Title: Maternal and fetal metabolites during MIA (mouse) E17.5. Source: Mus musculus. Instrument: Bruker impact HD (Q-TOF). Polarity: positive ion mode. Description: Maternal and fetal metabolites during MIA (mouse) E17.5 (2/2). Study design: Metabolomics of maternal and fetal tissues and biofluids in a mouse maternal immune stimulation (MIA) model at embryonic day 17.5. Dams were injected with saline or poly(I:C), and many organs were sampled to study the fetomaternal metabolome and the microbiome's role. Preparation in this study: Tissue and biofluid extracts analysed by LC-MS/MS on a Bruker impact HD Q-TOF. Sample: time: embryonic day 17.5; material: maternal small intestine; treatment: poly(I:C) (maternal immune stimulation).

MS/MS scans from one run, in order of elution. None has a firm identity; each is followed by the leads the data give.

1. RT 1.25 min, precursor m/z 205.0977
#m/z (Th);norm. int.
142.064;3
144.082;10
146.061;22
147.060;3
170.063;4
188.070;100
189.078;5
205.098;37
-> [M+H]+ of C11H12N2O2, probably Tryptophan, NC(Cc1c[nH]c2ccccc12)C(=O)O. Class: Indoles and derivatives. A better scan would help confirm this.
Structure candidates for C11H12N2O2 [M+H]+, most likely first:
  Tryptophan, NC(Cc1c[nH]c2ccccc12)C(=O)O (0.87)
  none of these (0.13)
Annotated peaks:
  188.070: C11H10NO2+ loss of NH3
  205.098: C11H13N2O2+ (precursor)

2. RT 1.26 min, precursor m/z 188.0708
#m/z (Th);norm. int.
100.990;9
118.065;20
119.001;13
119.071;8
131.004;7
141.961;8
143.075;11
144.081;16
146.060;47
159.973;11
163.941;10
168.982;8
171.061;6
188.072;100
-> Mass differences fit C2H2O to 146.060, CO2 to 144.081. Tentative formulas, best first: C11H10NO2+ (score 0.89, explains 31%). If C11H10NO2+: main product ions: 146.060 C9H8NO+, 144.081 C10H10N+, 118.065 C8H8N+. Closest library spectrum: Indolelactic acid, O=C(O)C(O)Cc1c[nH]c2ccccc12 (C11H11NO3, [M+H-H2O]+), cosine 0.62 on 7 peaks; too weak to name it.

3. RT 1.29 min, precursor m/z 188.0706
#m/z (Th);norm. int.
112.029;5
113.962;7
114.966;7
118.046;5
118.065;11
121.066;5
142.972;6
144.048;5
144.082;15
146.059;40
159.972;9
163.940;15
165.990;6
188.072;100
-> Composition C11H10NO2+; not identified further.

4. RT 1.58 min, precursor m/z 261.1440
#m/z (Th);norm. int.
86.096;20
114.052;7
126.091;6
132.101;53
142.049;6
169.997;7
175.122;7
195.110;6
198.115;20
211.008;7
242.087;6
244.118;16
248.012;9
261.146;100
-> Mass differences fit NH3 to 244.118, C5H7NO3 to 132.101. Small ions: 126.091 C7H12NO+. No confident formula. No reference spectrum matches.

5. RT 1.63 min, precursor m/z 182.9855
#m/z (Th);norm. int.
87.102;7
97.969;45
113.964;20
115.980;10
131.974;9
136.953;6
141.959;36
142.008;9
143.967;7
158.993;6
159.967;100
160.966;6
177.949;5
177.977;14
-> Reads as inorganic or metal-containing ion.

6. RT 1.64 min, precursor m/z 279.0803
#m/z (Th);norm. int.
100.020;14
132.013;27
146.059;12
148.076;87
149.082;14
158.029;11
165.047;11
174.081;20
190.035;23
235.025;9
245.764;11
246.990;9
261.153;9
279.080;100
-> [M+H]+ of C13H14N2O3S; best candidate, uncertain: O=C(O)C1CSC(Cc2c[nH]c3ccc(O)cc23)N1.

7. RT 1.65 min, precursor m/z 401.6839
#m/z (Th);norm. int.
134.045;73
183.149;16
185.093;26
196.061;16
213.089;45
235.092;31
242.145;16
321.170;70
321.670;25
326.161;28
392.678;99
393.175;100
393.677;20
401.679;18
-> No confident formula. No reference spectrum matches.

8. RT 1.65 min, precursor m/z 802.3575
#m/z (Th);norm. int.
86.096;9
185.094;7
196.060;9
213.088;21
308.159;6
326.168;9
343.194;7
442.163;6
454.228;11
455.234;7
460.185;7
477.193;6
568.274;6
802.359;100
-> Small ions: 86.096 C5H12N+. No confident formula. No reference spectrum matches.

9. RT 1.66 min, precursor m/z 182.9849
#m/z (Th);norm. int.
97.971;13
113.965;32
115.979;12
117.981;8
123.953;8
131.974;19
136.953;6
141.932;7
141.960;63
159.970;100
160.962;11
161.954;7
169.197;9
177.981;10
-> Reads as inorganic or metal-containing ion.

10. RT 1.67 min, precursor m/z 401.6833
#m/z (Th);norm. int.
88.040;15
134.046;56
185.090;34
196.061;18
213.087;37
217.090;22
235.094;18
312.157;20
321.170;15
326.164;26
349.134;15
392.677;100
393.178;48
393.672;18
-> Small ions: 134.046 C5H4N5+, 88.040 C3H6NO2+. No confident formula. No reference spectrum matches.

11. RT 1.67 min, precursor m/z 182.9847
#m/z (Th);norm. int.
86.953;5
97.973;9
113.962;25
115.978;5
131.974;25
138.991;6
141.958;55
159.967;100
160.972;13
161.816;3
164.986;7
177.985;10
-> Reads as inorganic or metal-containing ion.

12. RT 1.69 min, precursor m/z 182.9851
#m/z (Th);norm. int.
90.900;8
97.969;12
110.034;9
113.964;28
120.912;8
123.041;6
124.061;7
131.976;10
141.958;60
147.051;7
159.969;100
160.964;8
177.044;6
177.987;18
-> Reads as inorganic or metal-containing ion.

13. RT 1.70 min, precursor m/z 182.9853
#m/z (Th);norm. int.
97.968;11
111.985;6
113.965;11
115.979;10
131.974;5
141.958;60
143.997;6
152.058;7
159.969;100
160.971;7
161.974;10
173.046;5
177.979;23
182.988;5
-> Reads as inorganic or metal-containing ion.

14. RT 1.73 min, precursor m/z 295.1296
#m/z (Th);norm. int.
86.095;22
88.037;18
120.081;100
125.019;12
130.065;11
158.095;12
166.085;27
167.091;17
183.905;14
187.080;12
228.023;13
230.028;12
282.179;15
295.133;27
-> Ion C14H19N2O5+, likely [M+H]+ of C14H18N2O5; structure open.

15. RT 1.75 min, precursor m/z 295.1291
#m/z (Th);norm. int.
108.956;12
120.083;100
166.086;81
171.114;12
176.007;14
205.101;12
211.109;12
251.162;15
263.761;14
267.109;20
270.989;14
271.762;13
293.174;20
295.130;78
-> Ion C14H19N2O5+, likely [M+H]+ of C14H18N2O5; structure open. Much of the strong signal is not assigned to this ion.
